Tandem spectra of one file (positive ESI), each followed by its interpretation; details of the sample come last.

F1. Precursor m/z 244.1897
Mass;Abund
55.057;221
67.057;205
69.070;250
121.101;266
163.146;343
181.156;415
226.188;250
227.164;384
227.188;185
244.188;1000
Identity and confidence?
Mass differences fit NH3 to 227.164. Low-mass fragments fit 69.070 C5H9+. No formula scored well. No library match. tR 3.3 min.

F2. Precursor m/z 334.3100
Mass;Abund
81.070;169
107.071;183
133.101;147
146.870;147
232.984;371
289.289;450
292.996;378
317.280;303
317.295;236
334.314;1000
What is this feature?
Ion formula C22H40NO+; adduct and structure open. tR 3.3 min.

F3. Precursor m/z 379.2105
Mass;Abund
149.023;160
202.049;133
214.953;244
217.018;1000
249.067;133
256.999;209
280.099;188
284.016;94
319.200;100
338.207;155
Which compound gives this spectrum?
Tentative composition C21H31O6+. A better scan would help confirm this. Some main peaks are unassigned, so the spectrum may be mixed. tR 3.3 min.

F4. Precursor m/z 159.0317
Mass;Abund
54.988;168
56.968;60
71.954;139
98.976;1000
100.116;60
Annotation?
Likely inorganic or metal-containing ion. (p = 0.80). tR 3.4 min.

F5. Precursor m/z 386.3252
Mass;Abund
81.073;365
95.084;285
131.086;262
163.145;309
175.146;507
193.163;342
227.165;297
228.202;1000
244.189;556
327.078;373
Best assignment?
Tentative composition C22H44NO4+. Another ion of the same compound would help confirm this. Some main peaks are unassigned, so the spectrum may be mixed. tR 3.4 min.

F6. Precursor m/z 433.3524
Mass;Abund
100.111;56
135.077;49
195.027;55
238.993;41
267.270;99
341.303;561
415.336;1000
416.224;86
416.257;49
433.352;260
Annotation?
Ion formula C24H49O6+; adduct and structure open. Another ion of the same compound would help confirm this. tR 3.4 min.

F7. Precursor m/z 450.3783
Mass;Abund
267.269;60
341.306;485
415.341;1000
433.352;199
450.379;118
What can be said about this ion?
[M+NH4]+ of C24H48O6; a weak lead is 3-(2,3-Dihydroxypropoxy)-2-hydroxypropyl stearate, CCCCCCCCCCCCCCCCCC(=O)OCC(O)COCC(O)CO or something close to it. Class: Glycerolipids. (p = 0.65). tR 3.4 min.
Peaks:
m/z 341.306 C21H41O3+
m/z 415.341 C24H47O5+
m/z 433.352 C24H49O6+
m/z 450.379 C24H52NO6+ precursor
Candidates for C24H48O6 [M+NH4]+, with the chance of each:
3-(2,3-Dihydroxypropoxy)-2-hydroxypropyl stearate, CCCCCCCCCCCCCCCCCC(=O)OCC(O)COCC(O)CO 0.65
CC(C)CCCCCCCCCCCCCCC(=O)OCC(O)COCC(O)CO 0.09
CCCCCCCCCCCCCCCCCC(=O)OC(CO)COCC(O)CO 0.04
[2-(2,3-dihydroxypropoxy)-3-hydroxypropyl] octadecanoate, CCCCCCCCCCCCCCCCCC(=O)OCC(CO)OCC(O)CO 0.04
something else 0.18

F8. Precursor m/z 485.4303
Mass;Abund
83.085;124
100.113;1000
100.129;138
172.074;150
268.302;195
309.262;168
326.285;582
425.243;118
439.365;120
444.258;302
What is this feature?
Low-mass fragments fit 100.113 C6H14N+, 83.085 C6H11+. No formula scored well. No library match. tR 3.4 min.

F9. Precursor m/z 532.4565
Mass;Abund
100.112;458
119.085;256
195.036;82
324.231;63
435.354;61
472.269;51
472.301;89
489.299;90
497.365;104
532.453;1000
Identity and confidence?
Low-mass fragments fit 100.112 C6H14N+. No formula scored well. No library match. tR 3.4 min.

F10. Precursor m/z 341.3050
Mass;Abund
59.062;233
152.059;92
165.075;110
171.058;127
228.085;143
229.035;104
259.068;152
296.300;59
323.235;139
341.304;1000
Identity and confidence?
Low-mass fragments fit 59.062 C2H7N2+. No formula scored well. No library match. tR 3.5 min.

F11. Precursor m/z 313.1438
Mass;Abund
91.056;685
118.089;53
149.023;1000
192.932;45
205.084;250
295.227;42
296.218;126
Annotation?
Ion formula C19H21O4+; adduct and structure open. A better scan would help confirm this. tR 3.5 min.

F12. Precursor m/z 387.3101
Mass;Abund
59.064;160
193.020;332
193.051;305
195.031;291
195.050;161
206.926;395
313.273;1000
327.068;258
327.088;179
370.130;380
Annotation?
Tentative composition C22H43O5+. tR 3.5 min.

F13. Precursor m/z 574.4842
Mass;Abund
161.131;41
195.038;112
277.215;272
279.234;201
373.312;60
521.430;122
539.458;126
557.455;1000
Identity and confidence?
Ion formula C36H64NO4+; adduct and structure open. A better scan would help confirm this. (p = 0.97). tR 3.6 min.
Peaks:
m/z 277.215 C18H29O2+
m/z 279.234 C18H31O2+
m/z 373.312 C25H41O2+
m/z 557.455 C36H61O4+

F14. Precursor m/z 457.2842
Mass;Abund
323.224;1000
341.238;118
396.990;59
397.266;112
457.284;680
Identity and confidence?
Mass differences fit C2H4O2 to 397.266. Candidate ion formulas, none certain: C30H37N2O2+, score 0.29. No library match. tR 3.6 min.

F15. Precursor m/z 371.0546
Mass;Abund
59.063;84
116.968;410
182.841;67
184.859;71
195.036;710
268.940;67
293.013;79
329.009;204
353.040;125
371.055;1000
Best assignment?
Likely metal adduct ion. A better scan would help confirm this. (p = 0.75). tR 3.6 min.

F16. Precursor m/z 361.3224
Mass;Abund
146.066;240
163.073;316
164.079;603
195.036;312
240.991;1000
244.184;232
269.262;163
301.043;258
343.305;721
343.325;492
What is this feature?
Tentative composition C21H43O4+. The selected precursor is its M+2 isotope peak. tR 3.7 min.

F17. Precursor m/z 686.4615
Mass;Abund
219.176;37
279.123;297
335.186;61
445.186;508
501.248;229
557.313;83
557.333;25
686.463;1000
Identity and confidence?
Ion C40H64NO8+, likely [M+NH4]+ of C40H60O8; structure open. (p = 0.76). tR 3.7 min.
Peaks:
m/z 219.176 C15H23O+
m/z 279.123 C15H19O5+
m/z 335.186 C19H27O5+
m/z 445.186 C24H29O8+
m/z 501.248 C28H37O8+
m/z 557.313 C32H45O8+
m/z 686.463 C40H64NO8+ precursor
Candidates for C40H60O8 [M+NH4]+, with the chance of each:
CC(C)(C)c1cc(CCC(=O)OCC2(COC(=O)CCc3cc(C(C)(C)C)c(O)c(C(C)(C)C)c3)COCOC2)cc(C(C)(C)C)c1O (in silico) 0.17
something else 0.83

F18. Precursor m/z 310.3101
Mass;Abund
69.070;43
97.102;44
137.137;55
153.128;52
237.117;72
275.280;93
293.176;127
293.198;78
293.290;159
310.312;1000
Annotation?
Tentative composition C20H40NO+. tR 3.7 min.

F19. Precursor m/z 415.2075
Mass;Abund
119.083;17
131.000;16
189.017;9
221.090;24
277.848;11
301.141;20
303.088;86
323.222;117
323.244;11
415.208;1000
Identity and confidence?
Ion C22H32NaO6+, likely [M+Na]+ of C22H32O6; structure open. (p = 0.71). tR 3.7 min.
Peaks:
m/z 189.017 C8H6NaO4+
m/z 301.141 C16H22NaO4+
m/z 323.222 C19H31O4+
m/z 415.208 C22H32NaO6+ precursor
Candidates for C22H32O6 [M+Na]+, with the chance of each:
CCCCCCCCOC(=O)c1ccccc1C(=O)OCCCCCC(=O)O (in silico) 0.17
something else 0.83

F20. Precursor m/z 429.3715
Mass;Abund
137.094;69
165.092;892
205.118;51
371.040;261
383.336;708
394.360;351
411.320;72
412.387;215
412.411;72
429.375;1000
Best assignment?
Tentative composition C29H49O2+. (p = 0.67). tR 3.7 min.
Peaks:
m/z 165.092 C10H13O2+
m/z 394.360 C29H46+•
m/z 429.375 C29H49O2+ precursor

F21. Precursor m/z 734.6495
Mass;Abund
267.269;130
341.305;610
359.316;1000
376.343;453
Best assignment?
A weak lead: MG 18:0, C21H42O4, [2M+NH4]+. Another ion of the same compound would help confirm this. (p = 0.54). tR 3.7 min.
Peaks:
m/z 267.269 C18H35O+
m/z 341.305 C21H41O3+
m/z 359.316 C21H43O4+
m/z 376.343 C21H46NO4+

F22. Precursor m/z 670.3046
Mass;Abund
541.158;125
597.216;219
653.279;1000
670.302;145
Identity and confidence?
Mass differences fit NH3 to 653.279. Candidate ion formulas, none certain: C32H48NO14+, score 0.55. Top candidate: [M+NH4]+ of C32H44O14. If C32H48NO14+: assigned ions: 653.279 C32H45O14+, 597.216 C28H37O14+, 541.158 C24H29O14+. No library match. tR 3.8 min.

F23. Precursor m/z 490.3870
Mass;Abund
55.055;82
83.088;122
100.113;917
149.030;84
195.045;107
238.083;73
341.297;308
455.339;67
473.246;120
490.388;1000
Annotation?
Ion C30H52NO4+, likely [M+H]+ of C30H51NO4; structure open. Class: Steroids and steroid derivatives. A better scan would help confirm this. (p = 0.73). tR 3.9 min.
Peaks:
m/z 55.055 C4H7+
m/z 100.113 C6H14N+
m/z 490.388 C30H52NO4+ precursor

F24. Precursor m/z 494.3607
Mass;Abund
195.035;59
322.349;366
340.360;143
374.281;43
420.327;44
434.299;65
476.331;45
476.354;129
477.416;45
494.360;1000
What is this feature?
A weak lead: LPE O-20:1, C25H52NO6P, [M+H]+. (p = 0.52). tR 3.9 min.
Peaks:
m/z 322.349 C22H44N+
m/z 340.360 C22H46NO+
m/z 374.281 C20H41NO3P+
m/z 420.327 C22H47NO4P+
m/z 476.354 C25H51NO5P+
m/z 494.360 C25H53NO6P+ precursor

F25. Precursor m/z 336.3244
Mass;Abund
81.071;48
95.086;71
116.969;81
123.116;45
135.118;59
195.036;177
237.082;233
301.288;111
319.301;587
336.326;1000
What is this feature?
Tentative composition C22H42NO+. (p = 0.70). tR 4.0 min.
Peaks:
m/z 95.086 C7H11+
m/z 135.118 C10H15+
m/z 301.288 C22H37+
m/z 319.301 C22H39O+
m/z 336.326 C22H42NO+ precursor

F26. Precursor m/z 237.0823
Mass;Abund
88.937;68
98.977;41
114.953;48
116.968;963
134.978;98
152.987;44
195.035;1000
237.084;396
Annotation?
Probably not a sample metabolite as such: calcium adduct ion, CaC8H21O3S+. (p = 0.93). tR 4.1 min.

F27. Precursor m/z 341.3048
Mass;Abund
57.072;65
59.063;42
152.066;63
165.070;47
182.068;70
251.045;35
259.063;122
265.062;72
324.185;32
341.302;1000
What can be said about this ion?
No formula scored well. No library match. tR 4.1 min.

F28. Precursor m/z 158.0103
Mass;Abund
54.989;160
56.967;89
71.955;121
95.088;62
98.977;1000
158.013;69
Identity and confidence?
Likely inorganic or metal-containing ion. (p = 0.80). tR 4.1 min.

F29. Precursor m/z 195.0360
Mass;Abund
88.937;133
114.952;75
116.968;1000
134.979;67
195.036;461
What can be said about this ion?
Likely inorganic or metal-containing ion. (p = 0.80). tR 4.1 min.

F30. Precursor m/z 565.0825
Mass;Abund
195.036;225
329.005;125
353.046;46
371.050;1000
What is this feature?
Candidate ion formulas, none certain: C16H27N2O16P2+, score 0.26; C27H22N2O8PS+, score 0.11. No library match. tR 4.1 min.

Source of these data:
Organism or sample type: Homo sapiens
Study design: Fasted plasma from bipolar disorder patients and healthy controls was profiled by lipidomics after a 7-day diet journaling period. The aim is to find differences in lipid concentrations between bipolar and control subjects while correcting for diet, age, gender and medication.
Clinical group: healthy control
Method: positive mode QTOF
Material: fasted plasma
Title: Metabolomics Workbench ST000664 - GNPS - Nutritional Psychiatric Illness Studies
